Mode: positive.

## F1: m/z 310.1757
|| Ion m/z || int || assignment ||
|| 70.066 || 34 || C4H8N+ ||
|| 98.060 || 7 || C5H8NO+ ||
|| 116.071 || 4 || C5H10NO2+ (C10H14N2O2 lost) ||
|| 126.055 || 21 || C6H8NO2+ (C9H16N2O2 lost) ||
|| 167.118 || 3 ||  ||
|| 195.113 || 12 || C10H15N2O2+ (C5H9NO2 lost) ||
|| 213.123 || 100 || C10H17N2O3+ (C5H7NO lost) ||
|| 310.176 || 15 || C15H24N3O4+ (precursor) ||
What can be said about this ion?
[M+H]+ of C15H23N3O4; probably Pro-Pro-Pro, O=C(O)C1CCCN1C(=O)C1CCCN1C(=O)C1CCCN1 or a near isomer. Confidence 0.78. Retention 84 s.
Ranked candidates for C15H23N3O4 [M+H]+: Pro-Pro-Pro, O=C(O)C1CCCN1C(=O)C1CCCN1C(=O)C1CCCN1, p=0.78; other, p=0.22

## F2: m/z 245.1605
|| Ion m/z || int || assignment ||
|| 71.061 || 3 ||  ||
|| 78.893 || 3 ||  ||
|| 86.097 || 14 || C5H12N+ (C5H9N3O3 lost) ||
|| 87.106 || 2 ||  ||
|| 90.940 || 2 ||  ||
|| 96.893 || 4 ||  ||
|| 105.914 || 3 ||  ||
|| 112.112 || 3 ||  ||
|| 113.108 || 7 || C6H13N2+ (C4H8N2O3 lost) ||
|| 114.092 || 79 || C6H12NO+ (C4H9N3O2 lost) ||
|| 129.139 || 6 || C7H17N2+ (C3H4N2O3 lost) ||
|| 131.118 || 19 || C6H15N2O+ (C4H6N2O2 lost) ||
|| 143.118 || 3 ||  ||
|| 156.113 || 23 || C7H14N3O+ (C3H7NO2 lost) ||
|| 184.145 || 14 || C9H18N3O+ (CH3NO2 lost) ||
|| 194.071 || 3 ||  ||
|| 201.171 || 100 || C9H21N4O+ (CO2 lost) ||
|| 217.992 || 3 ||  ||
|| 224.898 || 5 ||  ||
|| 226.917 || 3 ||  ||
|| 245.161 || 4 || C10H21N4O3+ (precursor) ||
What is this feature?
Best ion formula, uncertain: C10H21N4O3+. Confidence 0.65. Retention 81 s.

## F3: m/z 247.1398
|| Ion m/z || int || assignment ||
|| 56.034 || 2 ||  ||
|| 60.056 || 17 ||  ||
|| 70.066 || 3 ||  ||
|| 72.081 || 24 || C4H10N+ (C5H9N3O4 lost) ||
|| 84.045 || 4 ||  ||
|| 85.029 || 32 || C4H5O2+ (C5H14N4O2 lost) ||
|| 86.032 || 12 ||  ||
|| 86.097 || 3 ||  ||
|| 104.053 || 5 ||  ||
|| 114.103 || 4 ||  ||
|| 116.007 || 3 ||  ||
|| 116.071 || 5 || C5H10NO2+ (C4H9N3O2 lost) ||
|| 118.086 || 17 || C5H12NO2+ (C4H7N3O2 lost) ||
|| 130.097 || 14 || C5H12N3O+ (C4H7NO3 lost) ||
|| 142.086 || 15 || C7H12NO2+ (C2H7N3O2 lost) ||
|| 158.092 || 3 ||  ||
|| 175.119 || 11 || C6H15N4O2+ (C3H4O2 lost) ||
|| 184.010 || 3 ||  ||
|| 187.096 || 3 ||  ||
|| 188.092 || 15 || C8H14NO4+ (CH5N3 lost) ||
|| 188.100 || 5 ||  ||
|| 208.883 || 27 ||  ||
|| 226.893 || 100 ||  ||
|| 230.082 || 4 ||  ||
|| 230.102 || 4 ||  ||
|| 230.113 || 3 ||  ||
|| 237.159 || 3 ||  ||
|| 247.140 || 54 || C9H19N4O4+ (precursor) ||
Which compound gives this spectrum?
Best ion formula, uncertain: C9H19N4O4+. Likely class: Carboxylic acids and derivatives. Confidence 0.77. Retention 91 s.

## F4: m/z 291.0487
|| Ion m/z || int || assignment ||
|| 79.035 || 5 ||  ||
|| 80.878 || 4 ||  ||
|| 142.086 || 21 || C7H12NO2+ (C3KN3O2 lost) ||
|| 154.146 || 5 ||  ||
|| 159.028 || 94 ||  ||
|| 175.002 || 100 || C5H4KN4O+ (C5H8O3 lost) ||
|| 188.091 || 5 ||  ||
|| 284.141 || 5 ||  ||
|| 289.292 || 6 ||  ||
Identity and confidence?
Best ion formula, uncertain: C10H12KN4O4+. Confidence 0.62. Retention 86 s.
Ranked candidates for C10H12N4O4 [M+K]+: Deoxyinosine, O=c1[nH]cnc2c1ncn2C1CC(O)C(CO)O1, p=0.47; other, p=0.53

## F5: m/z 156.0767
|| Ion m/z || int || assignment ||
|| 58.066 || 4 ||  ||
|| 74.097 || 13 ||  ||
|| 95.061 || 5 || C5H7N2+ (CH3NO2 lost) ||
|| 96.969 || 3 ||  ||
|| 110.072 || 100 || C5H8N3+ histidine immonium ||
|| 112.052 || 3 ||  ||
|| 130.063 || 13 ||  ||
|| 156.077 || 38 || C6H10N3O2+ (precursor) ||
Identity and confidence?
[M+H]+ of C6H9N3O2, probably histidine, NC(Cc1c[nH]cn1)C(=O)O. Likely class: Carboxylic acids and derivatives. Confidence 0.89. Retention 70 s.
Ranked candidates for C6H9N3O2 [M+H]+: histidine, NC(Cc1c[nH]cn1)C(=O)O, p=0.89; other, p=0.11

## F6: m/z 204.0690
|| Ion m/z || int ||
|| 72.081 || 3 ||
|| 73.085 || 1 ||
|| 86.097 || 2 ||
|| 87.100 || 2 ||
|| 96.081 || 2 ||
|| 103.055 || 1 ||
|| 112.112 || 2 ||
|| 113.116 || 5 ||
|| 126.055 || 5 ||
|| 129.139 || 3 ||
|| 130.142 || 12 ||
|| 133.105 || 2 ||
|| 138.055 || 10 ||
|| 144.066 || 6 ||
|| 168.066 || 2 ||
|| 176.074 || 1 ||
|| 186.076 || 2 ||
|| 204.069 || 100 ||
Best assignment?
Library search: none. No confident formula. Mass differences fit CO to 176.074. Low-mass fragments fit 144.066 C6H10NO3+, 126.055 C6H8NO2+, 112.112 C7H14N+, 96.081 C6H10N+, 86.097 C5H12N+, 72.081 C4H10N+. Commonly read as 86.097 (leucine or isoleucine immonium), though other structures fit. Retention 101 s.

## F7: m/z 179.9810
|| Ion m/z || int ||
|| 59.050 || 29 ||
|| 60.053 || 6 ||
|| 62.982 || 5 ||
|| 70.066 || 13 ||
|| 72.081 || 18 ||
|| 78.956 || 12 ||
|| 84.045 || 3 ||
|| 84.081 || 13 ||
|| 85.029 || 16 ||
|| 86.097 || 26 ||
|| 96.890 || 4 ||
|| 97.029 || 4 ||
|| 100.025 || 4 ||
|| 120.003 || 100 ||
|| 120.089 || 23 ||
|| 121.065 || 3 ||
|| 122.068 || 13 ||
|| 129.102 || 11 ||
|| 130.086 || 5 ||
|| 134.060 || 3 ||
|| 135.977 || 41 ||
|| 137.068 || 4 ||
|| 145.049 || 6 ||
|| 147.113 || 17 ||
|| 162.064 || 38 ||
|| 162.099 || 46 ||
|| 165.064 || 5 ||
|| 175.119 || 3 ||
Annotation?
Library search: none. No confident formula. Retention 54 s.

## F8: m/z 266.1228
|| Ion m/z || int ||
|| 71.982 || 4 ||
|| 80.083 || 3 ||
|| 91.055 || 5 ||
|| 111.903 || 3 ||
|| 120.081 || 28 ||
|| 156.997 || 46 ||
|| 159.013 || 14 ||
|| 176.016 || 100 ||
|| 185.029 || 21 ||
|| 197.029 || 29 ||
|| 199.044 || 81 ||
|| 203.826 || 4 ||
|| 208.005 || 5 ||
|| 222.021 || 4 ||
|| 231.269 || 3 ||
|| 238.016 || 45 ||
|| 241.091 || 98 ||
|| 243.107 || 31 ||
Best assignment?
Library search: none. No confident formula. Low-mass fragments fit 120.081 C8H10N+, 91.055 C7H7+. Commonly read as 120.081 (phenylalanine immonium), though other structures fit. Retention 96 s.

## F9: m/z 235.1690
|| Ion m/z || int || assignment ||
|| 56.083 || 1 ||  ||
|| 57.071 || 7 || C4H9+ (C11H14O2 lost) ||
|| 95.086 || 1 || C7H11+ (C8H12O2 lost) ||
|| 109.101 || 1 || C8H13+ (C7H10O2 lost) ||
|| 121.101 || 1 || C9H13+ (C6H10O2 lost) ||
|| 125.967 || 1 ||  ||
|| 135.117 || 1 || C10H15+ (C5H8O2 lost) ||
|| 152.973 || 1 ||  ||
|| 159.096 || 1 ||  ||
|| 161.132 || 1 || C12H17+ (C3H6O2 lost) ||
|| 175.148 || 1 || C13H19+ (C2H4O2 lost) ||
|| 177.164 || 1 || C13H21+ (C2H2O2 lost) ||
|| 179.106 || 13 || C11H15O2+ (C4H8 lost) ||
|| 191.179 || 1 || C14H23+ (CO2 lost) ||
|| 217.195 || 5 ||  ||
|| 235.169 || 100 || C15H23O2+ (precursor) ||
What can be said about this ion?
[M+H]+ of C15H22O2; a weak lead is 3,5-Ditert-butyl-4-hydroxybenzaldehyde, CC(C)(C)c1cc(C=O)cc(C(C)(C)C)c1O or something close to it. Confidence 0.54. Retention 4 s.
Ranked candidates for C15H22O2 [M+H]+: 3,5-Ditert-butyl-4-hydroxybenzaldehyde, CC(C)(C)c1cc(C=O)cc(C(C)(C)C)c1O, p=0.41; 3,5-Di-tert-butylsalicylaldehyde, CC(C)(C)c1cc(C=O)c(O)c(C(C)(C)C)c1, p=0.06; other, p=0.53

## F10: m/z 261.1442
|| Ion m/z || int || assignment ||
|| 86.097 || 100 || C5H12N+ (C6H9NO5 lost) ||
|| 148.060 || 17 || C5H10NO4+ (C6H11NO lost) ||
|| 261.144 || 3 || C11H21N2O5+ (precursor) ||
Annotation?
[M+H]+ of C11H20N2O5; probably Leu-Glu, CC(C)CC(N)C(=O)NC(CCC(=O)O)C(=O)O or a near isomer. Likely class: Carboxylic acids and derivatives. Confidence 0.87. Retention 77 s.
Ranked candidates for C11H20N2O5 [M+H]+: Leu-Glu, CC(C)CC(N)C(=O)NC(CCC(=O)O)C(=O)O, p=0.87; other, p=0.13

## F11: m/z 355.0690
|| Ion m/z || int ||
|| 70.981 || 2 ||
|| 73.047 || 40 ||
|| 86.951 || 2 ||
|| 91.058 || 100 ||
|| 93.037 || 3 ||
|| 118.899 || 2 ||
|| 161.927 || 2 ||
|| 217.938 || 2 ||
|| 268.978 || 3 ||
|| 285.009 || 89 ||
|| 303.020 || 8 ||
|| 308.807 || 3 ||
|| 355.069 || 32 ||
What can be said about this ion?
Reads as siloxane background ion. Confidence 0.95. Retention 13 s.

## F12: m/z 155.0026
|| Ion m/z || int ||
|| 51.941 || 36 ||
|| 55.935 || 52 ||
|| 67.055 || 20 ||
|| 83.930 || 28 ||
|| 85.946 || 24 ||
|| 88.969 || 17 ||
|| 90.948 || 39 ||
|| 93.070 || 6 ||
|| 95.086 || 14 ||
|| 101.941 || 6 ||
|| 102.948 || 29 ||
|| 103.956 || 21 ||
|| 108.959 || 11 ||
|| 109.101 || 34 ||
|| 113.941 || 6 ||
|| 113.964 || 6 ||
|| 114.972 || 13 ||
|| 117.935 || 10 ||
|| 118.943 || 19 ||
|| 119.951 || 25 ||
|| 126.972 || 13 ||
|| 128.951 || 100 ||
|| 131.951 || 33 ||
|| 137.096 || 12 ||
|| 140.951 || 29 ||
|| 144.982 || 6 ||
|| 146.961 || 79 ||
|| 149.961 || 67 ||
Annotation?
Reads as inorganic or metal-containing ion. Confidence 0.80. Retention 16 s.

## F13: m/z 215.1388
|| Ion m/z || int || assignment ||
|| 55.905 || 4 ||  ||
|| 57.071 || 6 || C4H9+ (C6H10N2O3 lost) ||
|| 69.070 || 5 || C5H9+ (C5H10N2O3 lost) ||
|| 70.066 || 21 || C4H8N+ (C6H11NO3 lost) ||
|| 72.081 || 75 || C4H10N+ (C6H9NO3 lost) ||
|| 74.097 || 6 || C4H12N+ (C6H7NO3 lost) ||
|| 84.081 || 5 || C5H10N+ (C5H9NO3 lost) ||
|| 92.902 || 4 ||  ||
|| 95.050 || 4 || C6H7O+ (C4H12N2O2 lost) ||
|| 96.053 || 9 ||  ||
|| 101.060 || 5 || C5H9O2+ (C5H10N2O lost) ||
|| 110.994 || 4 ||  ||
|| 116.071 || 100 || C5H10NO2+ (C5H9NO lost) ||
|| 139.016 || 8 ||  ||
|| 141.001 || 42 ||  ||
|| 142.004 || 45 ||  ||
|| 158.027 || 27 ||  ||
|| 159.031 || 44 ||  ||
|| 169.798 || 4 ||  ||
|| 188.960 || 5 ||  ||
|| 201.984 || 5 ||  ||
|| 207.252 || 4 ||  ||
|| 215.138 || 15 || C10H19N2O3+ (precursor) ||
Identity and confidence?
[M+H]+ of C10H18N2O3; a weak lead is Valylproline, CC(C)C(N)C(=O)N1CCCC1C(=O)O or something close to it. Likely class: Carboxylic acids and derivatives. Confidence 0.59. Retention 83 s.
Ranked candidates for C10H18N2O3 [M+H]+: Valylproline, CC(C)C(N)C(=O)N1CCCC1C(=O)O, p=0.59; other, p=0.41

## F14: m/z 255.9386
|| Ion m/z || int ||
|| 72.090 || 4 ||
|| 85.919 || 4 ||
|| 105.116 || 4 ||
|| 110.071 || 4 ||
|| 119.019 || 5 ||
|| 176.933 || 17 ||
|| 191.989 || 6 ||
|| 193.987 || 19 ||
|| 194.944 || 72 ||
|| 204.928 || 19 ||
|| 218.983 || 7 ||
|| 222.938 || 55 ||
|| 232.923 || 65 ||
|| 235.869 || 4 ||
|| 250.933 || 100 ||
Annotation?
Reads as inorganic or metal-containing ion. Confidence 0.80. Retention 50 s.

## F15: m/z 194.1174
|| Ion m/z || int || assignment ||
|| 58.066 || 11 || C3H8N+ (C8H8O2 lost) ||
|| 67.911 || 4 ||  ||
|| 110.027 || 1 ||  ||
|| 113.964 || 1 ||  ||
|| 131.974 || 1 ||  ||
|| 135.044 || 23 || C8H7O2+ (C3H9N lost) ||
|| 149.060 || 3 || C9H9O2+ (C2H7N lost) ||
|| 152.061 || 1 ||  ||
|| 170.973 || 4 ||  ||
|| 182.070 || 1 ||  ||
|| 188.925 || 4 ||  ||
|| 194.118 || 100 || C11H16NO2+ (precursor) ||
Identity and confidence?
Tentatively (4-carboxyphenyl)methyl-trimethylazanium, C[N+](C)(C)Cc1ccc(C(=O)O)cc1 (C11H16NO2, [M]+). A better scan would help confirm this. Confidence 0.62. Retention 83 s.
Ranked candidates for C11H16NO2 [M]+: (4-carboxyphenyl)methyl-trimethylazanium, C[N+](C)(C)Cc1ccc(C(=O)O)cc1, p=0.62; (3-carboxyphenyl)methyl-trimethylazanium, C[N+](C)(C)Cc1cccc(C(=O)O)c1, p=0.03; other, p=0.35

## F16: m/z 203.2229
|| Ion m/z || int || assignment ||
|| 58.066 || 2 ||  ||
|| 72.081 || 3 ||  ||
|| 84.081 || 3 ||  ||
|| 86.097 || 2 ||  ||
|| 112.112 || 48 ||  ||
|| 129.139 || 100 || C7H17N2+ (C3H10N2 lost) ||
|| 203.223 || 14 || C10H27N4+ (precursor) ||
Which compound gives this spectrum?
Ion C10H27N4+, likely [M+H]+ of C10H26N4; structure open. Confidence 0.99. Retention 64 s.
Ranked candidates for C10H26N4 [M+H]+: Spermine, NCCCNCCCCNCCCN, p=0.30; other, p=0.70

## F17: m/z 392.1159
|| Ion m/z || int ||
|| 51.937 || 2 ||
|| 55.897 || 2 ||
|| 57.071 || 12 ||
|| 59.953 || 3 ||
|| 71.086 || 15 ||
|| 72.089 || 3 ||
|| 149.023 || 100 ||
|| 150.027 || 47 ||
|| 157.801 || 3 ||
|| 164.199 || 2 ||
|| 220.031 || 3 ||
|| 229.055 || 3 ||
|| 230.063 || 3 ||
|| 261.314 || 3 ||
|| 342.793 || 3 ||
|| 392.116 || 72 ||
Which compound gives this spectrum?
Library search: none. No confident formula. Low-mass fragments fit 149.023 C8H5O3+, 71.086 C5H11+. Commonly read as 149.023 (phthalate), though other structures fit. Retention 89 s.

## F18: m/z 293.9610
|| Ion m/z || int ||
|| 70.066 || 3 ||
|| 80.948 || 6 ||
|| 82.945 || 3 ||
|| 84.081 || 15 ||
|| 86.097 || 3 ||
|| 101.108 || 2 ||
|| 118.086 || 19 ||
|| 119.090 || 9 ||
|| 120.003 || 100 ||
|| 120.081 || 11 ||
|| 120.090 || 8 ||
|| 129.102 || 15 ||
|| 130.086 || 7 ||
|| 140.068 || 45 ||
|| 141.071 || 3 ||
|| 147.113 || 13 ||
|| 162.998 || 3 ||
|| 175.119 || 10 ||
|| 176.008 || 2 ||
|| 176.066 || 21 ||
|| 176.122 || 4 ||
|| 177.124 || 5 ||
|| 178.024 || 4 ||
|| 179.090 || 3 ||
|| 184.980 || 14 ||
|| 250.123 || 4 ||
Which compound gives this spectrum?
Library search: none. No confident formula. Low-mass fragments fit 84.081 C5H10N+. Commonly read as 84.081 (lysine or pipecolate immonium), though other structures fit. Retention 54 s.

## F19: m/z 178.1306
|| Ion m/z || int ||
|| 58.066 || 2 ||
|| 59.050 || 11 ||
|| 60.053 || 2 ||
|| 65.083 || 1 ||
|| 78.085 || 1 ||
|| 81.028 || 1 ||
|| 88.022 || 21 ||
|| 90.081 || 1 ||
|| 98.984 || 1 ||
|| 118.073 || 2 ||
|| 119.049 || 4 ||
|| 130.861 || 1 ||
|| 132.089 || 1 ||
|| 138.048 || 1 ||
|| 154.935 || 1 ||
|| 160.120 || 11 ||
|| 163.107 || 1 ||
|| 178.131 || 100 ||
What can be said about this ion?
Best ion formula, uncertain: C12H17O+. What was isolated is the M+1 isotope of that ion. Retention 7 s.

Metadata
Species named by the depositors: Bathymodiolus antarcticus|1684310
Acquired on: Q Exactive
Preparation in this study: Gill filament tissue extracts analysed by UPLC-MS/MS on a Q Exactive.
Sample: material: gill filament
Dataset: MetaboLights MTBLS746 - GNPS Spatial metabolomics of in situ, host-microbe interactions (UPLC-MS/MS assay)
Tags: GNPS Metabolomics MetaboLights
